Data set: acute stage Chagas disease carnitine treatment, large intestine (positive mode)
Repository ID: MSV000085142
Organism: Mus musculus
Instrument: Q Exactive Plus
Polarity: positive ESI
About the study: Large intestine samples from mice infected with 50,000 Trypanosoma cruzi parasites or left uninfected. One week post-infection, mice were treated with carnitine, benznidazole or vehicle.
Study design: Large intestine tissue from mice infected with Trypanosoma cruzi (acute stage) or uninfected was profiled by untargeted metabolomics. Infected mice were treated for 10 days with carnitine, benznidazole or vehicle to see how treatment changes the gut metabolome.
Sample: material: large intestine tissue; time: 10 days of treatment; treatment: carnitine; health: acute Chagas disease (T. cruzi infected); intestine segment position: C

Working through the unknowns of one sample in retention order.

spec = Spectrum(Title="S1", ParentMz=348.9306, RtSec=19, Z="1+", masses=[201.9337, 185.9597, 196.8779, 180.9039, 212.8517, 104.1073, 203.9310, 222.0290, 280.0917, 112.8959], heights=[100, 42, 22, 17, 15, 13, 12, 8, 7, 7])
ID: Reads as inorganic or metal-containing ion. Estimated probability 0.80.

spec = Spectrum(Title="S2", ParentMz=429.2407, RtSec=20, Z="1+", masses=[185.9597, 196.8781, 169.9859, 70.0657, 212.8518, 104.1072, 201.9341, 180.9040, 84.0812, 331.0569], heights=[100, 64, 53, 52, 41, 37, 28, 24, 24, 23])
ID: By mass alone: 104.1072 C5H14NO+, 84.0812 C5H10N+, 70.0657 C4H8N+.

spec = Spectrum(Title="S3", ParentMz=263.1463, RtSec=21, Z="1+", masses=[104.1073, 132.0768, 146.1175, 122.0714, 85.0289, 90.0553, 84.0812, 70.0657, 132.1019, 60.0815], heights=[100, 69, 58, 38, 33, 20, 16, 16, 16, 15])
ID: Ion formula probably C8H19N6O4+. Another ion of the same compound would help confirm this. Estimated probability 0.51.
Peak assignments: 60.0815: C3H10N+ | 70.0657: C4H8N+ (loss of C4H11N5O4) | 84.0812: C5H10N+ (loss of C3H9N5O4) | 85.0289: C4H5O2+ (loss of C4H14N6O2) | 90.0553: C3H8NO2+ (loss of C5H11N5O2) | 104.1073: C5H14NO+ (loss of C3H5N5O3) | 122.0714: C6H8N3+ (loss of C2H11N3O4) | 132.0768: C4H10N3O2+ (loss of C4H9N3O2)

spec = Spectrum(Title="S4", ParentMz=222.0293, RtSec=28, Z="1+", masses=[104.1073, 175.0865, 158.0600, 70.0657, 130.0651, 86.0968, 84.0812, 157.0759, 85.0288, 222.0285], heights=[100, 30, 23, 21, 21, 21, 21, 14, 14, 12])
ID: [M+K]+ of C5H14NO4P, probably Phosphocholine, C[N+](C)(C)CCOP(=O)([O-])O. Estimated probability 0.84.
Peak assignments: 70.0657: C4H8N+ (loss of CH6KO4P) | 84.0812: C5H10N+ (loss of H4KO4P) | 86.0968: C5H12N+ (loss of H2KO4P) | 104.1073: C5H14NO+ choline | 222.0285: C5H14KNO4P+ precursor
Chance of each structure for C5H14NO4P [M+K]+: Phosphocholine, C[N+](C)(C)CCOP(=O)([O-])O: 0.84 | something else: 0.16

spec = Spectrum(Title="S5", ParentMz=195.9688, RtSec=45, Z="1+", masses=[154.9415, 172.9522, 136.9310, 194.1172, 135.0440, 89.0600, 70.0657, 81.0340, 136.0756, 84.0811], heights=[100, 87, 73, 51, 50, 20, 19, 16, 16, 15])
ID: Reads as metal adduct ion. Estimated probability 0.55.

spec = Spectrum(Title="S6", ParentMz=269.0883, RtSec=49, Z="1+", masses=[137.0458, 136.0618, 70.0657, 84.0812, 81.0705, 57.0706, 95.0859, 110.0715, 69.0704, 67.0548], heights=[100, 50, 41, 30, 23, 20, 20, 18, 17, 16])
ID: [M+H]+ of C10H12N4O5; best candidate, uncertain: Inosine, O=c1nc[nH]c2c1ncn2C1OC(CO)C(O)C1O. Estimated probability 0.55.
Peak assignments: 57.0706: C4H9+ | 67.0548: C5H7+ | 69.0704: C5H9+ | 70.0657: C4H8N+ (loss of C6H5N3O5) | 81.0705: C6H9+ (loss of C4H4N4O5) | 84.0812: C5H10N+ (loss of C5H3N3O5) | 95.0859: C7H11+ (loss of C3H2N4O5) | 110.0715: C5H8N3+ (loss of C5H5NO5) | 137.0458: C5H5N4O+ (loss of C5H8O4)
Chance of each structure for C10H12N4O5 [M+H]+: Inosine, O=c1nc[nH]c2c1ncn2C1OC(CO)C(O)C1O: 0.55 | Allopurinol riboside, OCC1OC(n2ncc3c(O)ncnc32)C(O)C1O: 0.16 | something else: 0.29

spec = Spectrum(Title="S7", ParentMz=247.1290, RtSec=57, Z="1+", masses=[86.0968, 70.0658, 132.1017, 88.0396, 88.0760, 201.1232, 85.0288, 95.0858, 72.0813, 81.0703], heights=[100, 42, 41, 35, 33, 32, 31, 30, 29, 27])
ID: Tentatively aspartylleucine, CC(C)CC(NC(=O)C(N)CC(=O)O)C(=O)O or a related isomer (C10H18N2O5, [M+H]+). Estimated probability 0.54.
Peak assignments: 70.0658: C4H8N+ (loss of C6H11NO5) | 72.0813: C4H10N+ (loss of C6H9NO5) | 81.0703: C6H9+ (loss of C4H10N2O5) | 85.0288: C4H5O2+ (loss of C6H14N2O3) | 86.0968: C5H12N+ (loss of C5H7NO5) | 88.0396: C3H6NO2+ (loss of C7H13NO3) | 88.0760: C4H10NO+ (loss of C6H9NO4) | 95.0858: C7H11+ (loss of C3H8N2O5) | 132.1017: C6H14NO2+ (loss of C4H5NO3) | 201.1232: C9H17N2O3+ (loss of CH2O2)
Chance of each structure for C10H18N2O5 [M+H]+: Asp-Ile, CCC(C)C(NC(=O)C(N)CC(=O)O)C(=O)O: 0.25 | aspartylleucine, CC(C)CC(NC(=O)C(N)CC(=O)O)C(=O)O: 0.22 | something else: 0.53

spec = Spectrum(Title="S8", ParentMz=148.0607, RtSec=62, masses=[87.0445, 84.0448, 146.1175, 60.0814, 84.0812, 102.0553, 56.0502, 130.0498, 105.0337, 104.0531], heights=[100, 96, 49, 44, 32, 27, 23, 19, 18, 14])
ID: [M+H]+ of C5H9NO4; best candidate, uncertain: glutamic acid, NC(CCC(=O)O)C(=O)O. Estimated probability 0.65.
Peak assignments: 56.0502: C3H6N+ (loss of C2H4O4) | 60.0814: C3H10N+ (loss of C2O4) | 84.0448: C4H6NO+ (loss of CH2O2 + H2O) | 87.0445: C4H7O2+ (loss of CH3NO2) | 102.0553: C4H8NO2+ (loss of CH2O2) | 130.0498: C5H8NO3+ (loss of H2O)
Chance of each structure for C5H9NO4 [M+H]+: glutamic acid, NC(CCC(=O)O)C(=O)O: 0.65 | something else: 0.35

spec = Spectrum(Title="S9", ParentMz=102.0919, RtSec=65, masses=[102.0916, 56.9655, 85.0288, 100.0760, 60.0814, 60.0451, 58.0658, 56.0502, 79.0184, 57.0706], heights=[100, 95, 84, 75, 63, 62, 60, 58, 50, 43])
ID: Ion formula probably C5H12NO+. Estimated probability 0.83.
Peak assignments: 56.0502: C3H6N+ (loss of C2H6O) | 57.0706: C4H9+ (loss of CH3NO) | 58.0658: C3H8N+ (loss of C2H4O) | 60.0451: C2H6NO+ (loss of C3H6) | 60.0814: C3H10N+ (loss of C2H2O) | 102.0916: C5H12NO+ precursor

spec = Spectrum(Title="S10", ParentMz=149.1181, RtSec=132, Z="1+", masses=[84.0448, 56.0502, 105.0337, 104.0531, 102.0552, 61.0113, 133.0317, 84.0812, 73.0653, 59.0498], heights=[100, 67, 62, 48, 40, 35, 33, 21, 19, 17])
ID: By mass alone: 84.0812 C5H10N+, 73.0653 C4H9O+, 59.0498 C3H7O+.

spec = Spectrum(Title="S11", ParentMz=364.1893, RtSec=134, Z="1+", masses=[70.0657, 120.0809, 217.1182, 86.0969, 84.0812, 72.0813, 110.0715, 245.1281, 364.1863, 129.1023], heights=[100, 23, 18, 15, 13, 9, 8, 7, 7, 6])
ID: Ion formula probably C15H30N3O5S+. Estimated probability 0.70.
Peak assignments: 70.0657: C4H8N+ | 72.0813: C4H10N+ | 84.0812: C5H10N+ | 86.0969: C5H12N+ | 110.0715: C5H8N3+ | 120.0809: C8H10N+ | 129.1023: C6H13N2O+ | 217.1182: C9H17N2O4+ (loss of C6H13NOS) | 245.1281: C14H17N2O2+ (loss of CH13NO3S)

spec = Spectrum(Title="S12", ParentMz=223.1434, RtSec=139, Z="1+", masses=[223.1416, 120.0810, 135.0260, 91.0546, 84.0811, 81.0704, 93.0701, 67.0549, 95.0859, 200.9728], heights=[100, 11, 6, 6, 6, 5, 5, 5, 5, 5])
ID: By mass alone: 120.0810 C8H10N+, 95.0859 C7H11+, 93.0701 C7H9+, 91.0546 C7H7+, 84.0811 C5H10N+, 81.0704 C6H9+, 67.0549 C5H7+.

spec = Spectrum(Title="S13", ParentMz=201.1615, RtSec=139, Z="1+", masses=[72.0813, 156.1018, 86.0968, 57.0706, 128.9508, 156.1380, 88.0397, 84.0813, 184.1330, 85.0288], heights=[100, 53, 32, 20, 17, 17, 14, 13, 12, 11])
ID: By mass alone: 88.0397 C3H6NO2+, 86.0968 C5H12N+, 85.0288 C4H5O2+, 84.0813 C5H10N+, 72.0813 C4H10N+, 57.0706 C4H9+.

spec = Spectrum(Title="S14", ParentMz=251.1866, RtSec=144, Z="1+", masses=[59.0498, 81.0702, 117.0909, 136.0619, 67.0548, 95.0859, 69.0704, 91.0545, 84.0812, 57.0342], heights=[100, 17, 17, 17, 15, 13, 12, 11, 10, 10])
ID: Ranked ion formulas (unconfirmed): C13H23N4O+ (score 0.37, explains 85%). By mass alone: 84.0812 C5H10N+, 59.0498 C3H7O+.

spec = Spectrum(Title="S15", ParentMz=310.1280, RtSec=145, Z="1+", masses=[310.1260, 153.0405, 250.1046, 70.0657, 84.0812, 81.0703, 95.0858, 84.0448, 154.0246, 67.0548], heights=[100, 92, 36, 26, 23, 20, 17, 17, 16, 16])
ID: By mass alone: 95.0858 C7H11+, 84.0812 C5H10N+, 84.0448 C4H6NO+, 81.0703 C6H9+, 70.0657 C4H8N+, 67.0548 C5H7+.

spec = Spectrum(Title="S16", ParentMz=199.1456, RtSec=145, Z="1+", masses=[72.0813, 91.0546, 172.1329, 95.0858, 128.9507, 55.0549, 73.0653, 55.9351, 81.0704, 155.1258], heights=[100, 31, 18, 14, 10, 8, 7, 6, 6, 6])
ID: C10H19N2O2+; most likely C10H18N2O2 as [M+H]+. No structure assigned. Estimated probability 0.71.
Peak assignments: 55.0549: C4H7+ (loss of C6H12N2O2) | 72.0813: C4H10N+ (loss of C6H9NO2) | 73.0653: C4H9O+ (loss of C6H10N2O) | 81.0704: C6H9+ (loss of C4H10N2O2) | 91.0546: C7H7+ (loss of C3H12N2O2) | 95.0858: C7H11+ (loss of C3H8N2O2) | 172.1329: C9H18NO2+ (loss of HCN)

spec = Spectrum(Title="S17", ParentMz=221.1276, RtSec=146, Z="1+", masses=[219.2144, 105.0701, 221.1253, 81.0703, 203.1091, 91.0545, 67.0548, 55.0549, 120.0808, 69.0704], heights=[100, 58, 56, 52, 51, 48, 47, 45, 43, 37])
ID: Ion formula probably C10H18N2NaO2+. Another ion of the same compound would help confirm this. Estimated probability 0.72.
Peak assignments: 55.0549: C4H7+ (loss of C6H11N2NaO2) | 67.0548: C5H7+ (loss of C5H11N2NaO2) | 69.0704: C5H9+ (loss of C5H9N2NaO2) | 81.0703: C6H9+ (loss of C4H9N2NaO2) | 91.0545: C7H7+ (loss of C3H11N2NaO2) | 105.0701: C8H9+ (loss of C2H9N2NaO2) | 120.0808: C8H10N+ (loss of C2H8NNaO2) | 221.1253: C10H18N2NaO2+ precursor

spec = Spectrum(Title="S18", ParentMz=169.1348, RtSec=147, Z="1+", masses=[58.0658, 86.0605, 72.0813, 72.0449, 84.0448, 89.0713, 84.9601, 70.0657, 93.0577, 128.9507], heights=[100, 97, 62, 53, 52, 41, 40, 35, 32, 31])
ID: By mass alone: 89.0713 C3H9N2O+, 86.0605 C4H8NO+, 84.0448 C4H6NO+, 72.0813 C4H10N+, 72.0449 C3H6NO+, 70.0657 C4H8N+, 58.0658 C3H8N+.

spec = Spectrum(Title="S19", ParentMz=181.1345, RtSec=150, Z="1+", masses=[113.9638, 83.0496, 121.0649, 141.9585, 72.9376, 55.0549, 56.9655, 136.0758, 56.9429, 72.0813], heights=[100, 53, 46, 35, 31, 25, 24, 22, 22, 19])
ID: Ion formula probably C10H17N2O+. Another ion of the same compound would help confirm this. Estimated probability 0.67.
Peak assignments: 55.0549: C4H7+ (loss of C6H10N2O) | 72.0813: C4H10N+ (loss of C6H7NO) | 83.0496: C5H7O+ (loss of C5H10N2) | 121.0649: C8H9O+ (loss of C2H8N2) | 136.0758: C8H10NO+ (loss of C2H7N)

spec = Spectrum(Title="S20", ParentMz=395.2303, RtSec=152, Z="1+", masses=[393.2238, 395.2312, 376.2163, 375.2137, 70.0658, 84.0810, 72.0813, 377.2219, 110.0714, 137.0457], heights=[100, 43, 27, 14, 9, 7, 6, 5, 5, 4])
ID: By mass alone: 84.0810 C5H10N+, 72.0813 C4H10N+, 70.0658 C4H8N+.

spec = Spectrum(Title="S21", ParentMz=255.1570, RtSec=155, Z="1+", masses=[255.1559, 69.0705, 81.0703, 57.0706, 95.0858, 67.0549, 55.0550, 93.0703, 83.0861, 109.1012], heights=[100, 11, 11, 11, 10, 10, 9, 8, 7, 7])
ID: By mass alone: 83.0861 C6H11+, 69.0705 C5H9+, 57.0706 C4H9+, 55.0550 C4H7+.

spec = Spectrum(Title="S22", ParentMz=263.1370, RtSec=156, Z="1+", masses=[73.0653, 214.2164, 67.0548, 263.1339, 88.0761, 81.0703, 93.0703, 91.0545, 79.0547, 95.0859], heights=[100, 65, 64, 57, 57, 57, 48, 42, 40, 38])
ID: By mass alone: 95.0859 C7H11+, 93.0703 C7H9+, 91.0545 C7H7+, 88.0761 C4H10NO+, 81.0703 C6H9+, 79.0547 C6H7+, 73.0653 C4H9O+, 67.0548 C5H7+.

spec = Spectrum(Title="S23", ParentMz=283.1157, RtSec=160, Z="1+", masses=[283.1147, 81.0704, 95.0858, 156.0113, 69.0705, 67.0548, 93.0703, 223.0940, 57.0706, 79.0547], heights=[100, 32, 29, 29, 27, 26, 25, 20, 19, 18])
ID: Precursor loses C2H4O2 to 223.0940. By mass alone: 95.0858 C7H11+, 93.0703 C7H9+, 81.0704 C6H9+, 79.0547 C6H7+, 69.0705 C5H9+, 67.0548 C5H7+, 57.0706 C4H9+.

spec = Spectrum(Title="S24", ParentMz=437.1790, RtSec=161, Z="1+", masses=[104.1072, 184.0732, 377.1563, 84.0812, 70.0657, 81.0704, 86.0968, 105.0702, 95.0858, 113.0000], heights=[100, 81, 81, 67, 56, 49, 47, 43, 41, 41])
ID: By mass alone: 105.0702 C8H9+, 104.1072 C5H14NO+, 95.0858 C7H11+, 86.0968 C5H12N+, 84.0812 C5H10N+, 81.0704 C6H9+, 70.0657 C4H8N+.

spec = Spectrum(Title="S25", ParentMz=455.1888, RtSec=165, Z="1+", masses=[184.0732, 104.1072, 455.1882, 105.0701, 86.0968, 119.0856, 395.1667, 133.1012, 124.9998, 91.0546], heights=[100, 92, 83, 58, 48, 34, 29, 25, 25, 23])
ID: Precursor loses C2H4O2 to 395.1667. By mass alone: 133.1012 C10H13+, 119.0856 C9H11+, 105.0701 C8H9+, 104.1072 C5H14NO+, 91.0546 C7H7+, 86.0968 C5H12N+.

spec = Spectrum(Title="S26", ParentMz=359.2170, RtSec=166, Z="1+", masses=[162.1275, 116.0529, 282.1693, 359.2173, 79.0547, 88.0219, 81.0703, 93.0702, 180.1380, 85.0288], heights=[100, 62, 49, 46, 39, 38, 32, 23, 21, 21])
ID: Ion formula probably C17H31N2O6+. Estimated probability 0.75.
Peak assignments: 79.0547: C6H7+ | 81.0703: C6H9+ | 85.0288: C4H5O2+ | 93.0702: C7H9+ | 162.1275: C11H16N+ (loss of C6H15NO6) | 180.1380: C11H18NO+ (loss of C6H13NO5) | 282.1693: C15H24NO4+ (loss of C2H7NO2) | 359.2173: C17H31N2O6+ precursor

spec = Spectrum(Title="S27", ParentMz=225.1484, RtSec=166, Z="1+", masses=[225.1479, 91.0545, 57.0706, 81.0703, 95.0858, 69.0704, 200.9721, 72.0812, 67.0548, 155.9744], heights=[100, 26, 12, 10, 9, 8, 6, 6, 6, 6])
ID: By mass alone: 95.0858 C7H11+, 91.0545 C7H7+, 81.0703 C6H9+, 72.0812 C4H10N+, 69.0704 C5H9+, 67.0548 C5H7+, 57.0706 C4H9+.

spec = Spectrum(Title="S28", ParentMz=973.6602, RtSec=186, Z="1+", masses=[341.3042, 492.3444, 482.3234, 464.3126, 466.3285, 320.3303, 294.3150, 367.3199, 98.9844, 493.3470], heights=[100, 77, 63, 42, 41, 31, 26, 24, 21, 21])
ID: Ion formula probably C48H99N2O13P2+. Another ion of the same compound would help confirm this. Estimated probability 0.61.
Peak assignments: 98.9844: H4O4P+ | 294.3150: C20H40N+ | 320.3303: C22H42N+ | 341.3042: C21H41O3+ | 367.3199: C23H43O3+ | 464.3126: C23H47NO6P+ | 466.3285: C23H49NO6P+ | 492.3444: C25H51NO6P+

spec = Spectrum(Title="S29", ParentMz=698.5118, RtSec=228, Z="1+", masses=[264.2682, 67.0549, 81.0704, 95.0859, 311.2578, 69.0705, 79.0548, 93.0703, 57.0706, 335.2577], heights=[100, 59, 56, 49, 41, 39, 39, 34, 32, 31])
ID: Ion formula probably C39H73NO7P+. Another ion of the same compound would help confirm this. Estimated probability 0.69.
Peak assignments: 57.0706: C4H9+ | 67.0549: C5H7+ | 69.0705: C5H9+ | 79.0548: C6H7+ | 81.0704: C6H9+ | 93.0703: C7H9+ | 95.0859: C7H11+ | 264.2682: C18H34N+ | 311.2578: C19H35O3+ | 335.2577: C21H35O3+

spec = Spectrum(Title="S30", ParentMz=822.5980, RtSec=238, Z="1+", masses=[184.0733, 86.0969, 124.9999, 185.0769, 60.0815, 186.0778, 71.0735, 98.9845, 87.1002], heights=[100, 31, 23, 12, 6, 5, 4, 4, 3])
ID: Ion formula probably C47H85NO8P+. This scan alone may not settle the call. Estimated probability 0.88.
Peak assignments: 60.0815: C3H10N+ | 86.0969: C5H12N+ | 124.9999: C2H6O4P+ | 184.0733: C5H15NO4P+
